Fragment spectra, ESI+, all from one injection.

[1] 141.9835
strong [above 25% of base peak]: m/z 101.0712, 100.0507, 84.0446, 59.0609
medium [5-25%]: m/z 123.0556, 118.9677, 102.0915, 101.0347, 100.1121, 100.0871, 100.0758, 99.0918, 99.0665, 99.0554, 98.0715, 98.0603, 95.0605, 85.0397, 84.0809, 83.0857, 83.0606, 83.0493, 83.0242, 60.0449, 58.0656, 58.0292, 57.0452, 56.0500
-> Not annotated. RT 380 s.

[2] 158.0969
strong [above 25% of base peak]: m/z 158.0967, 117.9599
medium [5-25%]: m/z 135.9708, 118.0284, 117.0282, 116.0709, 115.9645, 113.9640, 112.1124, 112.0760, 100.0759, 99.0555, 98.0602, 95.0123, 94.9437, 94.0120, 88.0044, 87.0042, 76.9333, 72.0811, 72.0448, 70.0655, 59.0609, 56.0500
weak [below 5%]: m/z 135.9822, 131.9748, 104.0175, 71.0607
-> Unassigned. RT 464 s.

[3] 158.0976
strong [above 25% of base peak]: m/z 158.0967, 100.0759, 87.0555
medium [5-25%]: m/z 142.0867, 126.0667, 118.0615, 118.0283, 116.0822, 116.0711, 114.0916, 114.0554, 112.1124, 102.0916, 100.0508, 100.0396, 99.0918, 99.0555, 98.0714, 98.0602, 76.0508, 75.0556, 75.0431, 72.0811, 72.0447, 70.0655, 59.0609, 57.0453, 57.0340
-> No confident match or formula. RT 396 s.

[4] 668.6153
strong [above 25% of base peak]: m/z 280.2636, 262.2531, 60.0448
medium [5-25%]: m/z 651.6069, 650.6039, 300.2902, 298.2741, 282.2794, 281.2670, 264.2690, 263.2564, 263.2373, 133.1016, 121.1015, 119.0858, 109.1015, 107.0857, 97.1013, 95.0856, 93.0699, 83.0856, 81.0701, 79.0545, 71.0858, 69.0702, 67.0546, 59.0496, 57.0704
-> Neutral losses: H2O to 650.6039. Small ions: 133.1016 C10H13+, 121.1015 C9H13+, 119.0858 C9H11+, 109.1015 C8H13+, 107.0857 C8H11+, 97.1013 C7H13+, 95.0856 C7H11+, 93.0699 C7H9+, 83.0856 C6H11+, 81.0701 C6H9+, 79.0545 C6H7+, 71.0858 C5H11+, 69.0702 C5H9+, 67.0546 C5H7+, 60.0448 C2H6NO+, 59.0496 C3H7O+, 57.0704 C4H9+. RT 370 s.

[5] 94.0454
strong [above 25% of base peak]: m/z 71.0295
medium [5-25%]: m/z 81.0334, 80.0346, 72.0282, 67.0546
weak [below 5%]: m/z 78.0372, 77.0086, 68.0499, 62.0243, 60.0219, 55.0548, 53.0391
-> No annotation. RT 540 s.

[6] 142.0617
strong [above 25% of base peak]: m/z 101.0711, 100.0507 [C3H6N3O+ loss of C2H2O], 84.0445 [C4H6NO+ loss of CH2N2O], 60.0449 [C2H6NO+ loss of C3H2N2O], 59.0609 [C2H7N2+ loss of C3HNO2]
medium [5-25%]: m/z 142.0616 [precursor], 118.9677, 102.0916, 102.0662, 101.0347 [C3H5N2O2+ loss of C2H3N], 100.1122, 100.0870, 100.0758, 99.0919, 99.0554 [C4H7N2O+ loss of HNCO], 98.0966, 98.0714 [C4H8N3+ loss of CO2], 98.0601, 85.0398 [C3H5N2O+ loss of C2H3NO], 84.0809, 83.0606 [C4H7N2+ loss of CHNO2], 83.0494, 83.0242 [C3H3N2O+ loss of C2H5NO], 79.0182, 72.0810, 70.0655 [C4H8N+ loss of CN2O2], 57.0452 [C2H5N2+ loss of C3H3NO2], 56.0500 [C3H6N+ loss of C2H2N2O2]
-> Tentative composition C5H8N3O2+. Estimated probability 0.69. RT 366 s.

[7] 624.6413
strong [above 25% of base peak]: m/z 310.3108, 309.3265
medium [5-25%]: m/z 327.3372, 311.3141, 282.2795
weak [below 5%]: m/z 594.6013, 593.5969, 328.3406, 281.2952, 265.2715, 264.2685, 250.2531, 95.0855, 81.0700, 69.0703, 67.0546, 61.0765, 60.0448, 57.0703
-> Formula candidates: C39H82N3O2+ (score 0.19, explains 80%). RT 399 s.

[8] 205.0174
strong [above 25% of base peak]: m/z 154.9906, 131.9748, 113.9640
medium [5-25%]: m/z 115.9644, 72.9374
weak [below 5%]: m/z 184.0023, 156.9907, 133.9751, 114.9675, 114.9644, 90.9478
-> Reads as inorganic or metal-containing ion. Estimated probability 0.80. RT 464 s.

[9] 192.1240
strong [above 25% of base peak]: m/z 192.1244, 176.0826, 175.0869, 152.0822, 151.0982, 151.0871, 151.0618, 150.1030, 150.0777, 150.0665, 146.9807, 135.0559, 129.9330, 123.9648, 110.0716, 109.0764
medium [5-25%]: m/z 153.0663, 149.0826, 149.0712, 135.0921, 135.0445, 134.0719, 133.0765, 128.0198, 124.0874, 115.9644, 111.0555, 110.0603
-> Tentative composition C9H14N5+. This ion alone may not settle the call. RT 421 s.

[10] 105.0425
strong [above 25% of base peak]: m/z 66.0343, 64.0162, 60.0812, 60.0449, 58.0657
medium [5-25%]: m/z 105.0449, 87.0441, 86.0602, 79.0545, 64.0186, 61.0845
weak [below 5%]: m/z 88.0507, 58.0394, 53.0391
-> The ion is C4H6N2Na+. This ion alone may not settle the call. RT 365 s.

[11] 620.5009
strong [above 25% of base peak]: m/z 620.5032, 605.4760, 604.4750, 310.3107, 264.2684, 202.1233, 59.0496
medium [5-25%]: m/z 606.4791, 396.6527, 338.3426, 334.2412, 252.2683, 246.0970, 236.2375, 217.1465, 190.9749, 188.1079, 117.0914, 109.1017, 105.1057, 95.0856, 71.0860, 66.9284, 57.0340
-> Small ions: 117.0914 C6H13O2+, 109.1017 C8H13+, 95.0856 C7H11+, 71.0860 C5H11+, 59.0496 C3H7O+, 57.0340 C3H5O+. RT 386 s.

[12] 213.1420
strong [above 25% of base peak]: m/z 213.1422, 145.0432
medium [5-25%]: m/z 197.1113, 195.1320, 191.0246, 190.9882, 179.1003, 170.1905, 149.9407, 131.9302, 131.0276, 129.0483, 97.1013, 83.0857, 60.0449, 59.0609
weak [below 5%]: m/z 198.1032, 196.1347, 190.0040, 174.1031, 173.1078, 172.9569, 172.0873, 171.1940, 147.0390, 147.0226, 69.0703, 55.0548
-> Neutral losses: H2O to 195.1320. Small ions: 97.1013 C7H13+, 83.0857 C6H11+, 69.0703 C5H9+, 59.0609 C2H7N2+, 55.0548 C4H7+. RT 462 s.

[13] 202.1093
strong [above 25% of base peak]: m/z 202.1094 [precursor], 161.0824 [C8H9N4+ loss of C2H3N], 124.0874 [C6H10N3+ loss of C4H2N2], 80.0371 [C4H4N2+•]
medium [5-25%]: m/z 179.0933, 175.0981 [C9H11N4+ loss of HCN], 175.0872, 163.0980 [C8H11N4+ loss of C2HN], 163.0866, 162.1028 [C9H12N3+ loss of CN2], 162.0910, 162.0774 [C7H8N5+ loss of C3H4], 162.0665, 160.0871 [C9H10N3+ loss of CH2N2], 144.0660, 138.0556, 134.0720 [C7H8N3+ loss of C3H4N2], 126.0554, 123.0794, 122.0715 [C6H8N3+ loss of C4H4N2], 121.0763 [C7H9N2+ loss of C3H3N3], 121.0638, 121.0434, 120.0561 [C6H6N3+ loss of C4H6N2], 93.0448 [C5H5N2+ loss of C5H7N3], 82.0527, 81.0450 [C4H5N2+ loss of C6H7N3], 79.0292 [C4H3N2+ loss of C6H9N3]
-> Tentative composition C10H12N5+. This spectrum alone may not be enough to confirm it. Estimated probability 0.83. RT 419 s.

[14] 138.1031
strong [above 25% of base peak]: m/z 138.1031 [precursor]
medium [5-25%]: m/z 122.0716 [C6H8N3+ loss of CH4], 121.0763 [C7H9N2+ loss of NH3], 116.9722, 113.9640, 98.0714 [C4H8N3+ loss of C3H4], 97.0762 [C5H9N2+ loss of C2H3N], 72.9374, 56.9427
weak [below 5%]: m/z 131.9747, 111.0919 [C6H11N2+ loss of HCN], 110.0715 [C5H8N3+ loss of C2H4], 99.0918 [C5H11N2+ loss of C2HN], 99.0554, 98.0965 [C6H12N+ loss of CN2], 98.0602, 96.0808 [C6H10N+ loss of CH2N2], 96.0682, 95.0605 [C5H7N2+ loss of C2H5N], 94.0119, 90.9477, 87.0042, 80.0496 [C5H6N+ loss of C2H6N2], 74.0967, 69.0451 [C3H5N2+ loss of C4H7N], 57.9353, 57.0452 [C2H5N2+ loss of C5H7N], 56.0500 [C3H6N+ loss of C4H6N2]
-> The ion is C7H12N3+. This scan alone may not settle the call. Estimated probability 0.97. RT 463 s.

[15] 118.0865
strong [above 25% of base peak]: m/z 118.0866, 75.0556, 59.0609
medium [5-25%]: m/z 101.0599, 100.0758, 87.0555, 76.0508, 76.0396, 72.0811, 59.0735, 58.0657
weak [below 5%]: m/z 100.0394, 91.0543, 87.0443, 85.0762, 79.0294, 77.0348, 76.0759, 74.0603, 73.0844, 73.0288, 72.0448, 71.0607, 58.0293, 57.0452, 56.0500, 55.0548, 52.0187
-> The ion is C5H12NO2+. RT 381 s.

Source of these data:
Instrument: Q-Exactive
Run details: run type: blank
Study: assorted dataset
Tags: hypoxia atherosclerosis sleep apnea
MassIVE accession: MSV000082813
